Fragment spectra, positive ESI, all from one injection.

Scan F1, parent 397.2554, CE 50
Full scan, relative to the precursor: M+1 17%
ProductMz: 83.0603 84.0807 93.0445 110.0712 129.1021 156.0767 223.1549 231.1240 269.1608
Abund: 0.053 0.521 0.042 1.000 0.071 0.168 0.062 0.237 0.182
[M+H]+ of C18H32N6O4; a weak lead is CC(C)CC(NC(=O)C(Cc1cnc[nH]1)NC(=O)C(N)CCCCN)C(=O)O or something close to it. Likely class: Polypeptides. (p = 0.53). Retention time: 888 s.
Assigned peaks: 269.1608 C12H21N4O3+; 223.1549 C11H19N4O+; 156.0767 C6H10N3O2+; 129.1021 C6H13N2O+; 110.0712 C5H8N3+; 93.0445 C5H5N2+; 84.0807 C5H10N+; 83.0603 C4H7N2+

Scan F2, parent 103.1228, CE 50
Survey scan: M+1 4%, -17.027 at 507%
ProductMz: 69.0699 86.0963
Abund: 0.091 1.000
[M+H]+ of C5H14N2, probably Cadaverine, NCCCCCN. (p = 0.86). Retention time: 887 s.
Possible structures for C5H14N2 [M+H]+ (probability): Cadaverine, NCCCCCN, p=0.86; other, p=0.14
Assigned peaks: 86.0963 C5H12N+ (NH3 lost)

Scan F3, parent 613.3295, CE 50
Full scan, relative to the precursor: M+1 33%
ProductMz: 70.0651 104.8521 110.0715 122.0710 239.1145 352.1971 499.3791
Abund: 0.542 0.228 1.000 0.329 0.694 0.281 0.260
Likely formula C26H44N8O9 ([M+H]+, ion C26H45N8O9+). Likely class: Polypeptides. A better scan would help confirm this. (p = 0.85). Retention time: 887 s.
Assigned peaks: 239.1145 C10H15N4O3+; 122.0710 C6H8N3+; 110.0715 C5H8N3+; 70.0651 C4H8N+

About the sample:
Sample origin: Escherichia coli
Instrument: Thermo Orbitrap Exploris 240
Material: culture supernatant
Dose: 4x MIC
Strain: clinical isolate
Time: 4 h
Study: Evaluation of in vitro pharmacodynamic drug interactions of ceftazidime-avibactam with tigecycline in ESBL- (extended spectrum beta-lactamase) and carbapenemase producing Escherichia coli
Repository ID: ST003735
